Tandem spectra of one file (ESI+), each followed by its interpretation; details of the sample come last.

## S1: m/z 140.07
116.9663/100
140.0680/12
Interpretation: Likely inorganic or metal-containing ion. Confidence 0.80. tR 3.0 min.

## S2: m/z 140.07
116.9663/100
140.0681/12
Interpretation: Likely inorganic or metal-containing ion. Confidence 0.80. tR 2.9 min.

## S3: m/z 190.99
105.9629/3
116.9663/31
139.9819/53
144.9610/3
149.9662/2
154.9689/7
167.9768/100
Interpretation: Likely inorganic or metal-containing ion. Confidence 0.80. tR 2.9 min.

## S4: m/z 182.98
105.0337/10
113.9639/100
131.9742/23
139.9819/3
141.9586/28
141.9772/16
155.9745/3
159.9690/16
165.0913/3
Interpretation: Likely inorganic or metal-containing ion. A better scan would help confirm this. Confidence 0.78. tR 3.0 min.

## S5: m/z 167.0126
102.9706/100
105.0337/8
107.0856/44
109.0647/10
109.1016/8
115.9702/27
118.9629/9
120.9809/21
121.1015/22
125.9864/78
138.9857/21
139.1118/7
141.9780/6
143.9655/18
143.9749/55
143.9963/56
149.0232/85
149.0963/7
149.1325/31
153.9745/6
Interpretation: Likely metal adduct ion. Confidence 0.58. tR 3.0 min.

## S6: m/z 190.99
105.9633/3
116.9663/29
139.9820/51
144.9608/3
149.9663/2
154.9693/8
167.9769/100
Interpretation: Likely inorganic or metal-containing ion. Confidence 0.80. tR 3.0 min.

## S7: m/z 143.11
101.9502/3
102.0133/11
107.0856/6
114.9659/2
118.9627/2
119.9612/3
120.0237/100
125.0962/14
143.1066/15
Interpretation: No formula scored well. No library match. tR 3.0 min.

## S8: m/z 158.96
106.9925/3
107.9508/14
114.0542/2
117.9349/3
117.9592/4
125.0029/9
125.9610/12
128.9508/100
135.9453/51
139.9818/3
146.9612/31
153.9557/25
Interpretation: Likely inorganic or metal-containing ion. Confidence 0.80. tR 2.9 min.

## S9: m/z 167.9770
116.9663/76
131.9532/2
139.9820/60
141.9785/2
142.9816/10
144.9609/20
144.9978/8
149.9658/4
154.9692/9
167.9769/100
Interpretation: Likely inorganic or metal-containing ion. Confidence 0.80. tR 2.9 min.

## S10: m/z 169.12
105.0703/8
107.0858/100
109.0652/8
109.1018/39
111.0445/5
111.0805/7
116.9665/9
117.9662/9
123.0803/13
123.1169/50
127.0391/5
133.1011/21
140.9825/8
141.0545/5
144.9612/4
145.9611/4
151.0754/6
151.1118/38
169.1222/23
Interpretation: Low-mass fragments fit 123.0803 C8H11O+, 111.0805 C7H11O+, 109.0652 C7H9O+. No formula scored well. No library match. tR 2.9 min.

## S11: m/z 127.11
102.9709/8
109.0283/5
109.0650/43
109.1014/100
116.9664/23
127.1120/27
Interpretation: Low-mass fragments fit 109.1014 C8H13+. No formula scored well. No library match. tR 2.8 min.

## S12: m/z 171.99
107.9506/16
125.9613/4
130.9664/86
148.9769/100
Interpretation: Likely inorganic or metal-containing ion. Confidence 0.80. tR 3.0 min.

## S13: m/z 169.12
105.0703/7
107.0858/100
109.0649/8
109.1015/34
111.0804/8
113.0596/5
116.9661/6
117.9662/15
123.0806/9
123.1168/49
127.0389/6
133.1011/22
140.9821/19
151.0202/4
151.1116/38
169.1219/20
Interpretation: Low-mass fragments fit 123.0806 C8H11O+, 111.0804 C7H11O+, 109.0649 C7H9O+. No formula scored well. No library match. tR 3.0 min.

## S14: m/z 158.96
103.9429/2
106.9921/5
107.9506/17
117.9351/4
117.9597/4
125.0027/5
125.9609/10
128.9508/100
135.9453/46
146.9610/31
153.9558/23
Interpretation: Likely inorganic or metal-containing ion. Confidence 0.80. tR 3.0 min.

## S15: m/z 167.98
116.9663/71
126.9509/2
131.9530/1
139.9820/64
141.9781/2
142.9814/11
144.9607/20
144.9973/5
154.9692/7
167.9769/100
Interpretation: Likely inorganic or metal-containing ion. Confidence 0.80. tR 3.0 min.

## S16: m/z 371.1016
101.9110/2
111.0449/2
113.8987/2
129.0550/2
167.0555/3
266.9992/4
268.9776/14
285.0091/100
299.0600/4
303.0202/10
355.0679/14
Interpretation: Likely siloxane background ion. Confidence 0.95. tR 2.9 min.

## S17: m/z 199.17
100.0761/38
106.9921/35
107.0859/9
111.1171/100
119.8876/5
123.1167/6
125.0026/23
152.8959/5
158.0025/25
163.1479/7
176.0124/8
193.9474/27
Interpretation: Low-mass fragments fit 123.1167 C9H15+, 111.1171 C8H15+. No formula scored well. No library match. tR 3.0 min.

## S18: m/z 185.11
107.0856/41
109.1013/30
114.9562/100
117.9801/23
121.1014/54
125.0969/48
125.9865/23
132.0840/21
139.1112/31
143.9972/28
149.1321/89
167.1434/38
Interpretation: Low-mass fragments fit 149.1321 C11H17+, 121.1014 C9H13+, 109.1013 C8H13+, 107.0856 C8H11+. No formula scored well. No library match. tR 3.0 min.

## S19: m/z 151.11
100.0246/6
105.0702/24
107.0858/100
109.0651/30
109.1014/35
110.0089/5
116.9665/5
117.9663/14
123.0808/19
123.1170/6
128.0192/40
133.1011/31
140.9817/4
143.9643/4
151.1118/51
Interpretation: Low-mass fragments fit 133.1011 C10H13+, 123.1170 C9H15+, 109.1014 C8H13+, 107.0858 C8H11+, 105.0702 C8H9+. No formula scored well. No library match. tR 2.9 min.

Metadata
Instrument: qExactive
Sample metadata: method: C18 reversed phase, positive mode, QExactive, data-dependent MS/MS; run type: blank
Data set: Fermentation Festival Samples GNPS
Tags: Fermentation
